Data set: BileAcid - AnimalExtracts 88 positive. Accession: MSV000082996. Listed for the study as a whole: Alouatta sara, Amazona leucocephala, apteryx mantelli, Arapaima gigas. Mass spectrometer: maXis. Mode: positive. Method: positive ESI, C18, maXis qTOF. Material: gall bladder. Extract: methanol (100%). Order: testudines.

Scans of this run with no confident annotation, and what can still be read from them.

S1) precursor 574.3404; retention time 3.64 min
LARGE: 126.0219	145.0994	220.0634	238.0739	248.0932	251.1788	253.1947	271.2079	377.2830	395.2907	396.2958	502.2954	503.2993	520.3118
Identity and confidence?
[M+H]+ of C29H51NO8S; probably CC(CCC(O)C(C)C(=O)NCCS(=O)(=O)O)C1CCC2C3C(O)CC4CC(O)CCC4(C)C3CC(O)C12C or a near isomer. Confidence 0.86.
Peaks:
  396.2958: C19H42NO7+
  377.2830: C27H37O+
  271.2079: C16H31OS+
  253.1947: C19H25+
  251.1788: C19H23+
  238.0739: C8H16NO5S+
  220.0634: C8H14NO4S+
  126.0219: C2H8NO3S+

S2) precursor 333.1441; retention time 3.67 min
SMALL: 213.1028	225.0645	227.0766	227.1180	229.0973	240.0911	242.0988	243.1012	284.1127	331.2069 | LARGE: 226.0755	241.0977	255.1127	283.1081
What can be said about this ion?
Likely formula C17H20N2O5 ([M+H]+, ion C17H21N2O5+).

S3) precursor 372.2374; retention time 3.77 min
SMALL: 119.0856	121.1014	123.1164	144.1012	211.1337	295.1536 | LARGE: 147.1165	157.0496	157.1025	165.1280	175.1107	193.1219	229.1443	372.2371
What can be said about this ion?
Fragments with one fitting formula: 147.1165 C11H15+, 123.1164 C9H15+, 121.1014 C9H13+, 119.0856 C9H11+.

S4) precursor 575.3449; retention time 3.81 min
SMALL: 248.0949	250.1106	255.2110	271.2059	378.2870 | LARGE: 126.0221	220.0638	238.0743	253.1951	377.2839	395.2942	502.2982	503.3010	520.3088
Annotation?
Tentatively CC(CCC(O)C(C)C(=O)NCCS(=O)(=O)O)C1CCC2C3C(O)CC4CC(O)CCC4(C)C3CC(O)C12C or a related isomer (C29H51NO8S, [M+H]+). The selected precursor is its M+1 isotope peak. Confidence 0.64.

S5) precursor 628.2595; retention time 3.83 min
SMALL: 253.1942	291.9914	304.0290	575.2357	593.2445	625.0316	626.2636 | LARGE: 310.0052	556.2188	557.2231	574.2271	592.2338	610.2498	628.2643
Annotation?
Losses from the precursor: H2O to 610.2498, 3 H2O to 574.2271.

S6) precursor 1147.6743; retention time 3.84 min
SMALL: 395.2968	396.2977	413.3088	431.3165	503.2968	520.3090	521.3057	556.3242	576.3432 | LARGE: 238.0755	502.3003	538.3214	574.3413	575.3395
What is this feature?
The ion is C58H103N2O16S2+. Some main peaks are unassigned, so the spectrum may be mixed.

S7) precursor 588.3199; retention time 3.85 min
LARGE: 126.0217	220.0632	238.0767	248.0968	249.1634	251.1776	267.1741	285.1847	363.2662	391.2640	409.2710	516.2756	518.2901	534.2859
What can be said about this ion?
Best ion formula, uncertain: C29H50NO9S+. Confidence 0.61.
Peaks:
  534.2859: C29H44NO6S+
  516.2756: C29H42NO5S+
  409.2710: C27H37O3+
  391.2640: C24H39O2S+
  363.2662: C26H35O+
  285.1847: C19H25O2+
  267.1741: C19H23O+
  249.1634: C19H21+
  238.0767: C19H10+•
  220.0632: C8H14NO4S+
  126.0217: C2H8NO3S+

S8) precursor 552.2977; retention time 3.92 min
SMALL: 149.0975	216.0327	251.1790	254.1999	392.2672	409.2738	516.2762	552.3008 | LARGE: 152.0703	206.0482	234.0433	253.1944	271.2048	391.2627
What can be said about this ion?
Best ion formula, uncertain: C29H46NO7S+. Confidence 0.66.
Peaks:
  552.3008: C29H46NO7S+ (precursor)
  516.2762: C29H42NO5S+
  409.2738: C27H37O3+
  391.2627: C27H35O2+
  271.2048: C19H27O+
  253.1944: C19H25+
  251.1790: C19H23+
  234.0433: C8H12NO5S+
  216.0327: C8H10NO4S+
  206.0482: C7H12NO4S+
  152.0703: C8H10NO2+
